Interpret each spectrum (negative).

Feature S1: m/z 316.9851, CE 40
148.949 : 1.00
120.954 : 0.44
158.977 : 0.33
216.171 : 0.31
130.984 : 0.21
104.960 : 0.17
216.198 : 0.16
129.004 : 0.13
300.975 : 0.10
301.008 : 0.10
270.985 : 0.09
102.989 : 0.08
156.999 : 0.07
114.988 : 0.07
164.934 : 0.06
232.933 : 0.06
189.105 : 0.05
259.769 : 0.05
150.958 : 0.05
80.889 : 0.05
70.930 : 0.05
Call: Likely inorganic or metal-containing ion. Estimated probability 0.65. The spectrum may be mixed. Observed at 1.2 min.

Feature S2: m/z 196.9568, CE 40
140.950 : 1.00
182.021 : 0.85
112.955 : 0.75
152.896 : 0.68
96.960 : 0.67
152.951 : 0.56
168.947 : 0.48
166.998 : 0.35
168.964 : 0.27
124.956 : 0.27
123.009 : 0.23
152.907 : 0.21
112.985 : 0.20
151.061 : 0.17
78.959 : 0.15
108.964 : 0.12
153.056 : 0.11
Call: Likely inorganic or metal-containing ion. Estimated probability 0.80. The spectrum may be mixed. Observed at 1.0 min.

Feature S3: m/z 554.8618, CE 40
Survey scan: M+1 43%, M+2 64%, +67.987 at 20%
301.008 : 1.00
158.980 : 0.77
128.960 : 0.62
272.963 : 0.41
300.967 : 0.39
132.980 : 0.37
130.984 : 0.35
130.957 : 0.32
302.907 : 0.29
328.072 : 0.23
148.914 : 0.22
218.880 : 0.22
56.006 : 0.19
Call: Likely inorganic or metal-containing ion. Estimated probability 0.65. Observed at 1.2 min.

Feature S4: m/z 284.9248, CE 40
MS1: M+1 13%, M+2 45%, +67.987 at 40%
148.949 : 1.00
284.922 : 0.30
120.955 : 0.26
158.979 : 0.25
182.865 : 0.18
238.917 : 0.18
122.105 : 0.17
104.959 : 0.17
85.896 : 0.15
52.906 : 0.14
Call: Likely inorganic or metal-containing ion. Estimated probability 0.65. Observed at 1.1 min.

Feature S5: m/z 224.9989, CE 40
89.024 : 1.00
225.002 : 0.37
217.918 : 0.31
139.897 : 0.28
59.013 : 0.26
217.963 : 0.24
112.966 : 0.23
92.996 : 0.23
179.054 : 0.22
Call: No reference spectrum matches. No formula scored well. The spectrum may be mixed. Observed at 0.9 min.

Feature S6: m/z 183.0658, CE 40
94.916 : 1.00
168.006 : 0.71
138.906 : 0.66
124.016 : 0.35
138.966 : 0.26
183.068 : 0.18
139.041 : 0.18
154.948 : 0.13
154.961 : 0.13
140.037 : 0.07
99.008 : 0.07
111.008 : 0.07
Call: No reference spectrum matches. No formula scored well. The spectrum may be mixed. Observed at 0.9 min.

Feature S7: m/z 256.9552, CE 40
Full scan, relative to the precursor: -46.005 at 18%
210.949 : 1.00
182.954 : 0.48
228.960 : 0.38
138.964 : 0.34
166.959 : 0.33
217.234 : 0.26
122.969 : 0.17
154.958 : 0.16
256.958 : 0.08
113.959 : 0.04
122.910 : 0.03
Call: Likely inorganic or metal-containing ion. Estimated probability 0.80. Observed at 1.0 min.

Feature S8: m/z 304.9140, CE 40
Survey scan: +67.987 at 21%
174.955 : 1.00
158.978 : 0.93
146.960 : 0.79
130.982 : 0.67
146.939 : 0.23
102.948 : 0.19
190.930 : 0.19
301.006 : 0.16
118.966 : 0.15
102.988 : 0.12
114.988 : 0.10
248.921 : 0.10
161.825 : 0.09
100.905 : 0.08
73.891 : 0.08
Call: Likely inorganic or metal-containing ion. Estimated probability 0.80. Observed at 1.1 min.

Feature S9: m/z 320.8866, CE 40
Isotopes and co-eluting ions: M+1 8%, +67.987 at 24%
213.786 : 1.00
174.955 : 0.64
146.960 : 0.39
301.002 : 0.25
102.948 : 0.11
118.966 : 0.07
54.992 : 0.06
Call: Likely inorganic or metal-containing ion. Estimated probability 0.65. Observed at 1.1 min.

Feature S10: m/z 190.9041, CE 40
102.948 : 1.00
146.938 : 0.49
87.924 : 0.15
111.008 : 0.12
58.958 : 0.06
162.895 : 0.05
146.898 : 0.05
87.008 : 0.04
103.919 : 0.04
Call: Likely inorganic or metal-containing ion. Estimated probability 0.80. The spectrum may be mixed. Observed at 1.0 min.

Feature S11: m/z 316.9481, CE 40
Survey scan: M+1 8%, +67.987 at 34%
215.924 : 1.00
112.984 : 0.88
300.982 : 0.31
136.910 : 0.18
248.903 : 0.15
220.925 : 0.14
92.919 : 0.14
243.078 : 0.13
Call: Likely inorganic or metal-containing ion. Estimated probability 0.65. Observed at 1.0 min.

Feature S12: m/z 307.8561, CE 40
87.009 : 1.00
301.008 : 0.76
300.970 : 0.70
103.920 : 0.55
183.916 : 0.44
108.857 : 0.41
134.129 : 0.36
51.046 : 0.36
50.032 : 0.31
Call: Ion formula probably C7H4Br2NO3-. Some main peaks are unassigned, so the spectrum may be mixed. The spectrum may be mixed. Observed at 0.9 min.

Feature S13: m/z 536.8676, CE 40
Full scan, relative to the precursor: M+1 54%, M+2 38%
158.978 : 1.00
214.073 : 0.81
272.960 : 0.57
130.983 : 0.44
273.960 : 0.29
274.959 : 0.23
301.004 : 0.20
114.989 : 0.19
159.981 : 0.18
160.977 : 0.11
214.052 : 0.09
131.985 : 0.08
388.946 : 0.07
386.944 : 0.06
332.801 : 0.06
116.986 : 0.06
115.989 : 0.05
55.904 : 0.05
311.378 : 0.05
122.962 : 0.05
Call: Likely inorganic or metal-containing ion. Estimated probability 0.80. Observed at 1.1 min.

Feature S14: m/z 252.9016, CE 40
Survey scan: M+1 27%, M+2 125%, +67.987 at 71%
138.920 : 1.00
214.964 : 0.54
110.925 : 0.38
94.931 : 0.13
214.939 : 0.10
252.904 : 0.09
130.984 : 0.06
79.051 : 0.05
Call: Likely inorganic or metal-containing ion. Estimated probability 0.80. Observed at 1.1 min.

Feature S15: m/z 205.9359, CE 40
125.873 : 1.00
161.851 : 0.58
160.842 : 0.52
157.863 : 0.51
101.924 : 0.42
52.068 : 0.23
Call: Likely inorganic or metal-containing ion. Estimated probability 0.80. The spectrum may be mixed. Observed at 1.0 min.

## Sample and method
Sample origin: Triticum aestivum
Acquired on: Thermo Q Exactive HF-X Orbitrap
Study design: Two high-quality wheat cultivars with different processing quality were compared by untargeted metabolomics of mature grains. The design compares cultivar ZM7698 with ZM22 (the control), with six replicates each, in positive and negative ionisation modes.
Sample metadata: method: negative polarity, C18; strain: Zhoumai 22; material: grain; extract: 80% methanol; sample source: wheat grains
Dataset: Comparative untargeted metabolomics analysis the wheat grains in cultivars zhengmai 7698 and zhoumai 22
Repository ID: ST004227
